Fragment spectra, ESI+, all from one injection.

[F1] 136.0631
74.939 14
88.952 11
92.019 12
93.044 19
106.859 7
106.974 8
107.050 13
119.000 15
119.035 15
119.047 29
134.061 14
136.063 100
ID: Ion formula probably C5H6N5+. Retention time: 1.4 min.

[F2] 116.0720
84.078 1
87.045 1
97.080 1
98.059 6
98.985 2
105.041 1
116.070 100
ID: Main product ions: 98.059 C5H8NO+, 87.045 C4H7O2+. Ion C5H10NO2+, likely [M+H]+ of C5H9NO2; structure open. Retention time: 0.8 min.

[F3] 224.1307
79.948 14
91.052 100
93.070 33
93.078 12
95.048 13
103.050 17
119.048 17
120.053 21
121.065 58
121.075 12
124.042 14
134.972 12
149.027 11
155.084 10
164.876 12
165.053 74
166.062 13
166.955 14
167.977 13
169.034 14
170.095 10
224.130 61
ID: Fragment formulas: 165.053 C9H9O3+, 121.065 C8H9O+, 119.048 C8H7O+, 93.070 C7H9+. Ion formula probably C12H18NO3+. Retention time: 0.4 min.

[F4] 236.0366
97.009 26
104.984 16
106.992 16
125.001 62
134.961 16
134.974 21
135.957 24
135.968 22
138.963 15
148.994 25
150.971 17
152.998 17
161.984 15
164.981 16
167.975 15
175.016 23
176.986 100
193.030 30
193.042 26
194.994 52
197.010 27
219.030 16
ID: Precursor loses HNCO to 193.030, C5H7NO3 to 106.992. Retention time: 0.5 min.

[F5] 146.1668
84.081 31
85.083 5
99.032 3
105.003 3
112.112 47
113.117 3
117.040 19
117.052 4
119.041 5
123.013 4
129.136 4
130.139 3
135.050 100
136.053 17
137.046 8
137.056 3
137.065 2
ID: Ion C7H20N3+, likely [M+H]+ of C7H19N3; structure open. Much of the strong signal is not assigned to this ion. Retention time: 0.6 min.

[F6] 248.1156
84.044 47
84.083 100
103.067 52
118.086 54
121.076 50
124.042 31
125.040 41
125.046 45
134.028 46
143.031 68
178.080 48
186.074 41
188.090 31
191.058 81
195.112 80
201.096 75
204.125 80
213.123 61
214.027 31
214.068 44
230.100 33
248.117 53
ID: Precursor loses CO2 to 204.125. Small ions: 118.086 C5H12NO2+, 84.083 C5H10N+. Retention time: 1.0 min.

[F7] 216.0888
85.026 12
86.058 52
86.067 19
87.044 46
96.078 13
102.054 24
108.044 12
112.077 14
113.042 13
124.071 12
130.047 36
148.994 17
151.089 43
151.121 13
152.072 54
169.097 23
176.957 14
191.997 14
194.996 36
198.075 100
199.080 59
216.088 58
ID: Fragment formulas: 198.075 C9H12NO4+, 152.072 C8H10NO2+, 87.044 C4H7O2+. Ion formula probably C9H14NO5+. Retention time: 1.5 min.

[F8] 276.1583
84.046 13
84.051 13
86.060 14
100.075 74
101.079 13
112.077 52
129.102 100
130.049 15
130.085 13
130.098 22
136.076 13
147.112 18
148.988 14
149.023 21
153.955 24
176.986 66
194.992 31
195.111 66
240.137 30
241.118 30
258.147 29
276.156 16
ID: Main product ions: 195.111 C10H15N2O2+, 129.102 C6H13N2O+, 112.077 C6H10NO+, 100.075 C5H10NO+. Ion formula probably C11H22N3O5+. Retention time: 1.4 min.

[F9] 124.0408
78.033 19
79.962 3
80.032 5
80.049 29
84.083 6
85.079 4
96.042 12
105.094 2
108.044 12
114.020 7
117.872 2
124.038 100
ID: Assigned ions: 80.049 C5H6N+, 78.033 C5H4N+. Tentatively nicotinic acid, O=C(O)c1cccnc1 (C6H5NO2, [M+H]+). Retention time: 1.2 min.

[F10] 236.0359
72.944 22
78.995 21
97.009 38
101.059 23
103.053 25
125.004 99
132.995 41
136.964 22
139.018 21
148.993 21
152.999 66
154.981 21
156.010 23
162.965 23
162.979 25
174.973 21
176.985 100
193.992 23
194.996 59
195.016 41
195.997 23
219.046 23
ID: Tentative formulas, best first: C6H10N3O5S+ 0.09. Retention time: 0.4 min.

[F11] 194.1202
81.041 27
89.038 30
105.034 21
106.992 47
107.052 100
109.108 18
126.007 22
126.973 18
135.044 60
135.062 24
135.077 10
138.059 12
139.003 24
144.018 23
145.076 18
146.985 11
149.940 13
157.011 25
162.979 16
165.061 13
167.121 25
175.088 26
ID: Ion formula probably C11H16NO2+. A better scan would help confirm this. Much of the strong signal is not assigned to this ion. Retention time: 1.9 min.

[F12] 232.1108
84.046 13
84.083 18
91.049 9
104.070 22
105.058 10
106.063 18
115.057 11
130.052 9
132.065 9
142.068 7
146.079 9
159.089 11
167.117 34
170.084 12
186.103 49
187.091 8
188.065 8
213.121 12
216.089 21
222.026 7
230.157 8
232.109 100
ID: Ion formula probably C12H14N3O2+. A better scan would help confirm this. Retention time: 1.8 min.

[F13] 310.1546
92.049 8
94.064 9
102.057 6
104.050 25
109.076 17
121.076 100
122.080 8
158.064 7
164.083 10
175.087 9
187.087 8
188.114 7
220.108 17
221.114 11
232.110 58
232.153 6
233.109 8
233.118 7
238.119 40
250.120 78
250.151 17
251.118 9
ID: Small ions: 104.050 C7H6N+, 102.057 C4H8NO2+. Retention time: 1.7 min.

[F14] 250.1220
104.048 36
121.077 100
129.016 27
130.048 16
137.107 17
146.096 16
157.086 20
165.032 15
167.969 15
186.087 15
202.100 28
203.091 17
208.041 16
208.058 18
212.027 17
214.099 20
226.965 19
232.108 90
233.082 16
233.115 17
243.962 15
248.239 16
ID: Fragment formulas: 232.108 C12H14N3O2+, 202.100 C11H12N3O+, 121.077 C7H9N2+, 104.048 C7H6N+. Ion formula probably C12H16N3O3+. Retention time: 1.7 min.
Structure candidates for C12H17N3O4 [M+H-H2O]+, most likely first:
Agaritine, NC(CCC(=O)NNc1ccc(CO)cc1)C(=O)O: 0.44
none of these: 0.56

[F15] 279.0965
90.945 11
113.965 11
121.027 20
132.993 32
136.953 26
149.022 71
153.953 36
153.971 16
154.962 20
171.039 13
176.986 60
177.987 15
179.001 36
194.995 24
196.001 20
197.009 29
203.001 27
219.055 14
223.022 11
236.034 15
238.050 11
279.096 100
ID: Likely metal adduct ion. Retention time: 0.3 min.
